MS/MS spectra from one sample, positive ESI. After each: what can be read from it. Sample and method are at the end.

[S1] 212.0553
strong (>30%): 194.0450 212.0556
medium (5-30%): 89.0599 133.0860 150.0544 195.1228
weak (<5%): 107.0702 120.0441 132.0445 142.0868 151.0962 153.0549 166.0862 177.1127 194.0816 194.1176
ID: C9H10NO5+; most likely C9H9NO5 as [M+H]+. No structure assigned. (p = 0.77). RT 115 s.
Peaks:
120.0441 C7H6NO+ (C2H4O4 lost)
150.0544 C8H8NO2+ (CH2O3 lost)
153.0549 C8H9O3+ (CHNO2 lost)
194.0450 C9H8NO4+ (H2O lost)
212.0556 C9H10NO5+ precursor

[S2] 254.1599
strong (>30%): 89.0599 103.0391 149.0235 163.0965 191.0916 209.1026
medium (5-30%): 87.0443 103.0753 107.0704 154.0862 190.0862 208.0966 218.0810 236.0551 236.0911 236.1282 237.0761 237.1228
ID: Ion formula probably C10H24NO6+. (p = 0.59). RT 116 s.
Peaks:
87.0443 C4H7O2+
89.0599 C4H9O2+
103.0391 C4H7O3+
103.0753 C5H11O2+
107.0704 C4H11O3+
154.0862 C8H12NO2+
163.0965 C7H15O4+ (C3H9NO2 lost)
191.0916 C8H15O5+ (C2H9NO lost)
209.1026 C8H17O6+ (C2H7N lost)

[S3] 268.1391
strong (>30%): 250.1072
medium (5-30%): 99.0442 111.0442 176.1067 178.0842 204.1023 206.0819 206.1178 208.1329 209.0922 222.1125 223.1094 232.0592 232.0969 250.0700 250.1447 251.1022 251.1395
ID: Ion formula probably C10H22NO7+. This spectrum alone may not be enough to confirm it. RT 117 s.

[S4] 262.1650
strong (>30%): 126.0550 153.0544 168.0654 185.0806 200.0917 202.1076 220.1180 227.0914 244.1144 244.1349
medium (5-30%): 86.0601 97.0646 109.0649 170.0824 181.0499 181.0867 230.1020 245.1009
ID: Precursor loses C3H6 to 220.1180. Low-mass fragments fit 97.0646 C6H9O+, 86.0601 C4H8NO+. No formula scored well. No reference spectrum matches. RT 124 s.

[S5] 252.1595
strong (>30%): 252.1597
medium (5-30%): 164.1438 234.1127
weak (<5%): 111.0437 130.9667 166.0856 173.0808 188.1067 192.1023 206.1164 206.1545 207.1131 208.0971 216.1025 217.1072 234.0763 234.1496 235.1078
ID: Ion formula probably C14H22NO3+. RT 126 s.

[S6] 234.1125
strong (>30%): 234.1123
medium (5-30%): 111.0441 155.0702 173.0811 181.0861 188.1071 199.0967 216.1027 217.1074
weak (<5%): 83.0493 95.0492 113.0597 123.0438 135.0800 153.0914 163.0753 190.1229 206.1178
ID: Ion formula probably C13H16NO3+. (p = 0.78). RT 127 s.
Peaks:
83.0493 C5H7O+
95.0492 C6H7O+
111.0441 C6H7O2+
113.0597 C6H9O2+
123.0438 C7H7O2+
135.0800 C9H11O+ (C4H5NO2 lost)
153.0914 C9H13O2+ (C4H3NO lost)
155.0702 C8H11O3+ (C5H5N lost)
163.0753 C10H11O2+ (C3H5NO lost)
181.0861 C10H13O3+ (C3H3N lost)
188.1071 C12H14NO+ (CH2O2 lost)
190.1229 C12H16NO+ (CO2 lost)
206.1178 C12H16NO2+ (CO lost)
216.1027 C13H14NO2+ (H2O lost)
234.1123 C13H16NO3+ precursor

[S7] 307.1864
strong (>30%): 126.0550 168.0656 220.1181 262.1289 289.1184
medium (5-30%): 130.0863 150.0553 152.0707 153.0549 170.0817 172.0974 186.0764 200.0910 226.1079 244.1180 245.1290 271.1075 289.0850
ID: Precursor loses C2H7N to 262.1289. Low-mass fragments fit 172.0974 C8H14NO3+, 130.0863 C6H12NO2+. No formula scored well. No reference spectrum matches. RT 128 s.

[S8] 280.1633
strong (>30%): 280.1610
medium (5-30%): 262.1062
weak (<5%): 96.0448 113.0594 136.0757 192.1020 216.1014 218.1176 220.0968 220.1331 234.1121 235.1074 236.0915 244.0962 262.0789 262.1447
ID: Low-mass fragments fit 113.0594 C6H9O2+, 96.0448 C5H6NO+. No formula scored well. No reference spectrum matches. RT 130 s.

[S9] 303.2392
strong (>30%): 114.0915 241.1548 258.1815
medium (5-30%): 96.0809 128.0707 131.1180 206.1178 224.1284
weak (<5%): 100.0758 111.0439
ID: Precursor loses C2H7N to 258.1815. Low-mass fragments fit 131.1180 C6H15N2O+, 128.0707 C6H10NO2+, 114.0915 C6H12NO+, 96.0809 C6H10N+. Formula candidates: C14H31N4O3+ (66% of fragment height). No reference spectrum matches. RT 132 s.

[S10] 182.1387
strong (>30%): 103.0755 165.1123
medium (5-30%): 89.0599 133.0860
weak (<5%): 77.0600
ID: [M+NH4]+ of C7H16O4, probably Triethylene glycol monomethyl ether, COCCOCCOCCO. Likely class: Organooxygen compounds. (p = 0.80). RT 133 s.
Peaks:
89.0599 C4H9O2+ (C3H11NO2 lost)
103.0755 C5H11O2+ from *CCOCCOC
133.0860 C6H13O3+ (CH7NO lost)
165.1123 C7H17O4+ (NH3 lost)
Candidates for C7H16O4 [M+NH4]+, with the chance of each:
Triethylene glycol monomethyl ether, COCCOCCOCCO, p=0.80
not listed, p=0.20

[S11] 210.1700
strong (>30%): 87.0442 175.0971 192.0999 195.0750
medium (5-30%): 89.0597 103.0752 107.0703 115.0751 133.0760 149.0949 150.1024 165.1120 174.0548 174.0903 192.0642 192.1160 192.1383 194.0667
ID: Precursor loses C2H7N to 165.1120. Low-mass fragments fit 150.1024 C8H12N3+, 107.0703 C4H11O3+. No formula scored well. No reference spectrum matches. RT 134 s.

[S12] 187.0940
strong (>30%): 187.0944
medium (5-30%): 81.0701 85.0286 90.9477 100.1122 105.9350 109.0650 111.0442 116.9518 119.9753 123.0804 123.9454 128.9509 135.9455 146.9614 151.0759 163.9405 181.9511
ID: Ion formula probably C7H16NaO4+. This ion alone may not settle the call. RT 134 s.

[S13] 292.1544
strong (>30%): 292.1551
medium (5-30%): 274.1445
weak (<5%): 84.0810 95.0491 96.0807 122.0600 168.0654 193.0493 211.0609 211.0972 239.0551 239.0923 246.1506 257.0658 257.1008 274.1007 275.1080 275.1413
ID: C16H22NO4+; most likely C16H21NO4 as [M+H]+. No structure assigned. (p = 0.85). RT 136 s.
Peaks:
84.0810 C5H10N+
95.0491 C6H7O+
96.0807 C6H10N+
122.0600 C7H8NO+
168.0654 C8H10NO3+
193.0493 C10H9O4+ (C6H13N lost)
211.0972 C11H15O4+ (C5H7N lost)
274.1445 C16H20NO3+ (H2O lost)
292.1551 C16H22NO4+ precursor

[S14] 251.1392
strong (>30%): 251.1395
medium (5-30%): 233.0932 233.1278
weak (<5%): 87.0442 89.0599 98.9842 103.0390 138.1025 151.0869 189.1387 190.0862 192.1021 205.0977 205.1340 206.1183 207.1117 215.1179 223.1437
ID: Composition C13H19N2O3+; not identified further. (p = 0.95). RT 137 s.
Peaks:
87.0442 C4H7O2+
103.0390 C4H7O3+
151.0869 C8H11N2O+
189.1387 C12H17N2+ (CH2O3 lost)
190.0862 C11H12NO2+ (C2H7NO lost)
192.1021 C11H14NO2+ (C2H5NO lost)
205.0977 C11H13N2O2+ (C2H6O lost)
205.1340 C12H17N2O+ (CH2O2 lost)
206.1183 C12H16NO2+ (CH3NO lost)
215.1179 C13H15N2O+ (2 H2O lost)
223.1437 C12H19N2O2+ (CO lost)
233.1278 C13H17N2O2+ (H2O lost)
251.1395 C13H19N2O3+ precursor

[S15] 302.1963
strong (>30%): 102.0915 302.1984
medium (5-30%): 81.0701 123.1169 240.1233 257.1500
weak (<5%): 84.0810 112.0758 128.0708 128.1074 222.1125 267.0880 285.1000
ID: Formula candidates: C15H28NO5+ (76% of fragment height). If right, neutral C15H27NO5, [M+H]+. Assuming C15H28NO5+: fragment formulas: 240.1233 C12H18NO4+, 123.1169 C9H15+, 102.0915 C5H12NO+, 81.0701 C6H9+. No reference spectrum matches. RT 138 s.

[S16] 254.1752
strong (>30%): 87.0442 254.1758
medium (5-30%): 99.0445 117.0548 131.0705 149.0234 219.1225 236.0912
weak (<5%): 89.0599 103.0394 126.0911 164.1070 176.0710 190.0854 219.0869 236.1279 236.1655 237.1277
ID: Ion formula probably C14H24NO3+. (p = 0.76). RT 141 s.
Peaks:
87.0442 C4H7O2+
99.0445 C5H7O2+
103.0394 C4H7O3+
117.0548 C5H9O3+
131.0705 C6H11O3+
236.1655 C14H22NO2+ (H2O lost)
254.1758 C14H24NO3+ precursor

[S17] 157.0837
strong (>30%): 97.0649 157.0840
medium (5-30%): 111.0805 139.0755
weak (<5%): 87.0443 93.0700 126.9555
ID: [M+Na]+ of C6H14O3; best candidate, uncertain: 2-(2-Ethoxyethoxy)ethanol, CCOCCOCCO. This ion alone may not settle the call. (p = 0.66). RT 143 s.
Peaks:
87.0443 C4H7O2+ (C2H7NaO lost)
97.0649 C6H9O+ (H5NaO2 lost)
157.0840 C6H14NaO3+ precursor

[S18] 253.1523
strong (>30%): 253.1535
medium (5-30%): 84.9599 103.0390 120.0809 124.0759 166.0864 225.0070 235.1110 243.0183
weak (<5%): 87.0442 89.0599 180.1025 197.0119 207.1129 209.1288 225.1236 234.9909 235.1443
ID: Composition C11H22N2NaO3+; not identified further. This ion alone may not settle the call. RT 143 s.

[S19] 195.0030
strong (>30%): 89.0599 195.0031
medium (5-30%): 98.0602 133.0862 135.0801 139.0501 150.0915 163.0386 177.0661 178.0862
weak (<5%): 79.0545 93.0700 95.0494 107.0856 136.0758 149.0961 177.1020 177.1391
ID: No formula scored well. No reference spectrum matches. RT 144 s.

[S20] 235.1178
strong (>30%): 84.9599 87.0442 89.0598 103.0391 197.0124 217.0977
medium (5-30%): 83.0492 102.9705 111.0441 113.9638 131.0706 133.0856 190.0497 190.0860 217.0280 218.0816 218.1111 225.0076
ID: C10H19O6+; most likely C10H18O6 as [M+H]+. No structure assigned. (p = 0.85). RT 146 s.
Peaks:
83.0492 C5H7O+
87.0442 C4H7O2+
89.0598 C4H9O2+
103.0391 C4H7O3+
111.0441 C6H7O2+
131.0706 C6H11O3+
133.0856 C6H13O3+

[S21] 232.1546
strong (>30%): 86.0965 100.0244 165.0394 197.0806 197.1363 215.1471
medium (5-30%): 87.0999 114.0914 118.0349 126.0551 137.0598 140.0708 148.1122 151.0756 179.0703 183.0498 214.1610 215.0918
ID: Ion formula probably C11H22NO4+. This scan alone may not settle the call. RT 146 s.

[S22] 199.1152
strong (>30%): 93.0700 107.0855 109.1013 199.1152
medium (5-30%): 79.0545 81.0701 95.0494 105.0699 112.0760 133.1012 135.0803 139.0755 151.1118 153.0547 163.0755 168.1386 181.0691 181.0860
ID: Precursor loses CH4S to 151.1118. Low-mass fragments fit 151.1118 C10H15O+, 109.1013 C8H13+, 107.0855 C8H11+, 95.0494 C6H7O+, 93.0700 C7H9+, 81.0701 C6H9+, 79.0545 C6H7+. No formula scored well. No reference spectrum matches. RT 146 s.

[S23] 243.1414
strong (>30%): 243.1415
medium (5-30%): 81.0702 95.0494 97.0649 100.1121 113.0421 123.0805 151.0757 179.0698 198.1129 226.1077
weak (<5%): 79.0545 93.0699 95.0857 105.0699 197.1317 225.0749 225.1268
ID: Low-mass fragments fit 123.0805 C8H11O+, 97.0649 C6H9O+, 95.0857 C7H11+, 95.0494 C6H7O+, 93.0699 C7H9+, 81.0702 C6H9+, 79.0545 C6H7+. No formula scored well. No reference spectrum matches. RT 148 s.

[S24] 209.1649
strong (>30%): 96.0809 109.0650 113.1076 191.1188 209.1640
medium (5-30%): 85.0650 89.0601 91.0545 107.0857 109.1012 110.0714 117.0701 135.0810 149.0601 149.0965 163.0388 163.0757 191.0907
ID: Composition C12H21N2O+; not identified further. This scan alone may not settle the call. (p = 0.94). RT 152 s.
Peaks:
85.0650 C5H9O+
91.0545 C7H7+
96.0809 C6H10N+
107.0857 C8H11+
109.0650 C7H9O+
109.1012 C8H13+
113.1076 C6H13N2+ (C6H8O lost)
117.0701 C9H9+ (C3H12N2O lost)
135.0810 C9H11O+ (C3H10N2 lost)
149.0965 C10H13O+ (C2H8N2 lost)
209.1640 C12H21N2O+ precursor

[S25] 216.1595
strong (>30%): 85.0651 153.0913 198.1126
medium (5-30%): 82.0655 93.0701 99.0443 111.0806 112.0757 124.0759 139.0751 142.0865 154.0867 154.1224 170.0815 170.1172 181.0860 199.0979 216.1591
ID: C11H22NO3+; most likely C11H21NO3 as [M+H]+. No structure assigned. (p = 0.83). RT 153 s.
Peaks:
82.0655 C5H8N+
85.0651 C5H9O+
93.0701 C7H9+
99.0443 C5H7O2+
111.0806 C7H11O+
112.0757 C6H10NO+
139.0751 C8H11O2+ (C3H11NO lost)
142.0865 C7H12NO2+ (C4H10O lost)
153.0913 C9H13O2+ (C2H9NO lost)
154.0867 C8H12NO2+ (C3H10O lost)
154.1224 C9H16NO+ (C2H6O2 lost)
170.1172 C9H16NO2+ (C2H6O lost)
216.1591 C11H22NO3+ precursor

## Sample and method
Source given for the study: environmental samples
Mass spectrometer: Q Exactive
Study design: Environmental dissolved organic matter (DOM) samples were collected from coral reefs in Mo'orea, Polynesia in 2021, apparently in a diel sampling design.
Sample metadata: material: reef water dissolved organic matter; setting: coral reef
Dataset: Moorea2021 Diel PearlJam Recharge
